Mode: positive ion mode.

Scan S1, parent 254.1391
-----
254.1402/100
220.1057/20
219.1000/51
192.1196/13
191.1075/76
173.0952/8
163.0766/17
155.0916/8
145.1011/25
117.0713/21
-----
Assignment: Best ion formula, uncertain: C13H20NO4+. RT = 3.6 min

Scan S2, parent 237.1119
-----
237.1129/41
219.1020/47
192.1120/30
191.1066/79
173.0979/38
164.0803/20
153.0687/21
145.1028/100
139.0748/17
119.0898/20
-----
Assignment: Ion formula C13H17O4+; adduct and structure open. Much of the strong signal is not assigned to this ion. RT = 3.7 min

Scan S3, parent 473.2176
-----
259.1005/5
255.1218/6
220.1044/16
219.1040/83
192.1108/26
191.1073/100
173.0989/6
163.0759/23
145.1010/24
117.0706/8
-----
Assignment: Best ion formula, uncertain: C26H33O8+. Class: Phenylpropanoic acids. This ion alone may not settle the call. RT = 3.7 min.
Peak formulas, by exact mass: m/z 191.1073 C12H15O2+; m/z 163.0759 C10H11O2+; m/z 145.1010 C11H13+; m/z 117.0706 C9H9+

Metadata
Sample origin: Homo sapiens
MS platform: maXis 4G
Study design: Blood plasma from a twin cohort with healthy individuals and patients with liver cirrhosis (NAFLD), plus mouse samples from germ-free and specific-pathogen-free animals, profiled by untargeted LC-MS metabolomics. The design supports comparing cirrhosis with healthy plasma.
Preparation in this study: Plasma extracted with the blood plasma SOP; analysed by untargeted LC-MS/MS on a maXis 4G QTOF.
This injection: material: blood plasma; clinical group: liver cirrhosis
Dataset: Nobel twin study blood plasma
Repository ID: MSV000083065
